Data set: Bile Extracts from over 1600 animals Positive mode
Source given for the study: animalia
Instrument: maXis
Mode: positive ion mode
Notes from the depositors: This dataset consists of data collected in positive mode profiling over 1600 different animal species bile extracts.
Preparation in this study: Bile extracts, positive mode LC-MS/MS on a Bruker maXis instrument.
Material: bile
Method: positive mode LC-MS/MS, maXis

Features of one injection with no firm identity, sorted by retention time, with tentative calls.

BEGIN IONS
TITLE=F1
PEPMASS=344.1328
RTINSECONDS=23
280.118 100 C14H18NO5+ loss of CH2O2 + H2O
148.076 73 C9H10NO+ loss of C6H12O7
308.110 64 C15H18NO6+ loss of 2 H2O
123.045 59 C7H7O2+
165.055 56 C9H9O3+ loss of C6H13NO5
326.116 44
136.076 37 C8H10NO+
143.060 24
182.078 23
194.082 22 C10H12NO3+ loss of C5H10O5
198.023 22 C4H8NO8+ loss of C11H14
147.043 21 C9H7O2+ loss of C6H15NO6
281.123 19
178.086 19 C10H12NO2+ loss of C5H10O6
112.040 17 C5H6NO2+
262.110 17 C14H16NO4+ loss of CH6O4
107.048 16 C7H7O+
119.046 16
END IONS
Likely N-Fructosyl tyrosine, O=C(O)C(Cc1ccc(O)cc1)NCC1(O)OC(CO)C(O)C1O or a close isomer (C15H21NO8, [M+H]+). Confidence 0.79.
Structure candidates for C15H21NO8 [M+H]+, most likely first: N-(1-deoxy-fructopyranos-1-yl)-tyrosine betaine, O=C(O)C(Cc1ccc(O)cc1)NCC1(O)OCC(O)C(O)C1O 0.16 | N-Fructosyl tyrosine, O=C(O)C(Cc1ccc(O)cc1)NCC1(O)OC(CO)C(O)C1O 0.16 | O=C(O)C(Cc1ccc(O)cc1)NCC(=O)C(O)C(O)C(O)CO 0.04 | other 0.64

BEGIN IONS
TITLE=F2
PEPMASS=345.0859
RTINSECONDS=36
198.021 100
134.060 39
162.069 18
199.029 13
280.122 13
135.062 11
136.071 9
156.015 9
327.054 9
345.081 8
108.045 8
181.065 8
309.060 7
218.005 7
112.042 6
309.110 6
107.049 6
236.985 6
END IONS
Losses from the precursor: C6H10O4 to 199.029. Ranked ion formulas (unconfirmed): C17H14FN2O5+ 0.10. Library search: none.

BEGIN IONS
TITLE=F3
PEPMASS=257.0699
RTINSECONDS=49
134.060 100 C8H8NO+ loss of CH5N3O2S
198.022 57 C8H8NO3S+ loss of CH5N3
108.042 19
135.064 10
162.070 6
150.058 6
106.063 5 C7H8N+ loss of C2H5N3O3S
199.026 5
122.003 5
121.066 5
215.052 5
148.111 4
150.019 4 C7H4NO3+ loss of C2H9N3S
134.089 4
109.044 4
158.006 4
108.014 3
181.980 3
END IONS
Ion formula probably C9H13N4O3S+. Confidence 0.68.
Structure candidates for C9H12N4O3S [M+H]+, most likely first: N-[4-(diaminomethylideneamino)sulfonylphenyl]acetamide, CC(=O)Nc1ccc(S(=O)(=O)N=C(N)N)cc1 0.35 | other 0.65
